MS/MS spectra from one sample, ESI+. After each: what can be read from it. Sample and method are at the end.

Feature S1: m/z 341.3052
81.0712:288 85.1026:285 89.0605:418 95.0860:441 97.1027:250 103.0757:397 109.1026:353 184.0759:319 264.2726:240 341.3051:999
Small ions: 109.1026 C8H13+, 97.1027 C7H13+, 89.0605 C4H9O2+, 85.1026 C6H13+, 81.0712 C6H9+. RT 8.5 min.

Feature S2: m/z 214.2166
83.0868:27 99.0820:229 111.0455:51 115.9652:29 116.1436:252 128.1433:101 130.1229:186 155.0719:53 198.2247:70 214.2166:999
C13H28NO+; most likely C13H27NO as [M+H]+. No structure assigned. A better scan would help confirm this. Estimated probability 0.91. RT 8.6 min.
Peak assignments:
- m/z 83.0868 C6H11+ loss of C7H17NO
- m/z 99.0820 C6H11O+ loss of C7H17N
- m/z 116.1436 C7H18N+ loss of C6H10O
- m/z 128.1433 C8H18N+ loss of C5H10O
- m/z 130.1229 C7H16NO+ loss of C6H12
- m/z 214.2166 precursor

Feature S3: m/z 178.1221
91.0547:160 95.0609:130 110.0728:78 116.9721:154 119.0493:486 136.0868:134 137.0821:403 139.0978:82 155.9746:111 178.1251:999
The ion is C11H16NO+. RT 8.7 min.

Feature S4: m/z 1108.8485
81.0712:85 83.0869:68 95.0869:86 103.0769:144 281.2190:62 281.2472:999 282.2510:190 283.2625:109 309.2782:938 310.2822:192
Small ions: 95.0869 C7H11+, 83.0869 C6H11+, 81.0712 C6H9+. RT 8.7 min.

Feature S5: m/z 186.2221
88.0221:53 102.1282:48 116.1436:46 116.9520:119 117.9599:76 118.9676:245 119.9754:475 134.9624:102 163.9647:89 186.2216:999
The ion is C12H28N+. May be an in-source fragment. RT 8.9 min.

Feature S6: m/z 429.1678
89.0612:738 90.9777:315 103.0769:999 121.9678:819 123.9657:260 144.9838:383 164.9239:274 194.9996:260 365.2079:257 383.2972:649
Small ions: 89.0612 C4H9O2+. RT 9.0 min.

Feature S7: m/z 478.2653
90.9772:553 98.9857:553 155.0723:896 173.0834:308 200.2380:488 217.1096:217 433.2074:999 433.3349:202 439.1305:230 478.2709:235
Mass differences fit C2H7N to 433.2074. RT 9.0 min.

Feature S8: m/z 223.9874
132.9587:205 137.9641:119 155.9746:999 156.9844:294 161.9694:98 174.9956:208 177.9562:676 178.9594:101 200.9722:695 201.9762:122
Likely inorganic or metal-containing ion. Estimated probability 0.80. RT 9.0 min.

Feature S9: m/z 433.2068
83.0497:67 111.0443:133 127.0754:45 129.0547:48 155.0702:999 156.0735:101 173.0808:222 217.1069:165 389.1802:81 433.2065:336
[M+H]+ of C20H32O10; best candidate, uncertain: 1,4,7,14,17,20-hexaoxacyclohexacosane-8,13,21,26-tetrone, O=C1CCCCC(=O)OCCOCCOC(=O)CCCCC(=O)OCCOCCO1. Estimated probability 0.67. RT 9.0 min.
Chance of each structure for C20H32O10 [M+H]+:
- 1,4,7,14,17,20-hexaoxacyclohexacosane-8,13,21,26-tetrone, O=C1CCCCC(=O)OCCOCCOC(=O)CCCCC(=O)OCCOCCO1 (67%)
- something else (33%)
Peak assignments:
- m/z 83.0497 C5H7O+
- m/z 111.0443 C6H7O2+
- m/z 127.0754 C7H11O2+
- m/z 129.0547 C6H9O3+
- m/z 155.0702 C8H11O3+
- m/z 173.0808 C8H13O4+
- m/z 217.1069 C10H17O5+
- m/z 389.1802 C18H29O9+ loss of C2H4O
- m/z 433.2065 precursor

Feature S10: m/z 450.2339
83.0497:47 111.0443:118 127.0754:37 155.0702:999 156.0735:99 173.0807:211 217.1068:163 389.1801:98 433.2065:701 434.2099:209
[M+NH4]+ of C20H32O10, probably 1,4,7,14,17,20-hexaoxacyclohexacosane-8,13,21,26-tetrone, O=C1CCCCC(=O)OCCOCCOC(=O)CCCCC(=O)OCCOCCO1. Estimated probability 0.74. RT 9.0 min.
Chance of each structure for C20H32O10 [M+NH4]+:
- 1,4,7,14,17,20-hexaoxacyclohexacosane-8,13,21,26-tetrone, O=C1CCCCC(=O)OCCOCCOC(=O)CCCCC(=O)OCCOCCO1 (74%)
- something else (26%)
Peak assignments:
- m/z 83.0497 C5H7O+
- m/z 111.0443 C6H7O2+
- m/z 155.0702 C8H11O3+
- m/z 173.0807 C8H13O4+
- m/z 217.1068 C10H17O5+
- m/z 389.1801 C18H29O9+ loss of C2H7NO
- m/z 433.2065 C20H33O10+ loss of NH3

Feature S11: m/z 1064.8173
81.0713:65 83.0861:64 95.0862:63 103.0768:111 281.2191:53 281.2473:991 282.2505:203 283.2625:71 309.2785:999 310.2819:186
Small ions: 83.0861 C6H11+, 81.0713 C6H9+. RT 9.0 min.

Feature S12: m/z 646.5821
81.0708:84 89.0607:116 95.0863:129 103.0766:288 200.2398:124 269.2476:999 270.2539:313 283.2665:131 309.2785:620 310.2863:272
Small ions: 89.0607 C4H9O2+, 81.0708 C6H9+. Ranked ion formulas (unconfirmed): C41H76NO4+ (score 0.29, explains 77%). RT 9.1 min.

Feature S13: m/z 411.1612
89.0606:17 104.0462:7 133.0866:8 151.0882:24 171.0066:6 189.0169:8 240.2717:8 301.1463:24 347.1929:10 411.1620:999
Best ion formula, uncertain: C18H28NaO9+. Another ion of the same compound would help confirm this. RT 9.2 min.

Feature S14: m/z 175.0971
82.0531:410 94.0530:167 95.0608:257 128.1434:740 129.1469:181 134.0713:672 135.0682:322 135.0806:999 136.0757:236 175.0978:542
Best ion formula, uncertain: C9H11N4+. A better scan would help confirm this. Estimated probability 0.75. RT 9.2 min.
Peak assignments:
- m/z 95.0608 C5H7N2+ loss of C4H4N2
- m/z 134.0713 C7H8N3+ loss of C2H3N
- m/z 135.0682 C6H7N4+ loss of C3H4
- m/z 175.0978 precursor

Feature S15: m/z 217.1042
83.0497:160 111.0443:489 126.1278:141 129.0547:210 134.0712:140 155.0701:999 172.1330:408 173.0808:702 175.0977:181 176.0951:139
Best ion formula, uncertain: C9H14N4NaO+. A better scan would help confirm this. Estimated probability 0.67. RT 9.2 min.
Peak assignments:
- m/z 83.0497 C5H7O+ loss of C4H7N4Na
- m/z 173.0808 C7H10N4Na+ loss of C2H4O

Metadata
MS platform: Q Exactive
Preparation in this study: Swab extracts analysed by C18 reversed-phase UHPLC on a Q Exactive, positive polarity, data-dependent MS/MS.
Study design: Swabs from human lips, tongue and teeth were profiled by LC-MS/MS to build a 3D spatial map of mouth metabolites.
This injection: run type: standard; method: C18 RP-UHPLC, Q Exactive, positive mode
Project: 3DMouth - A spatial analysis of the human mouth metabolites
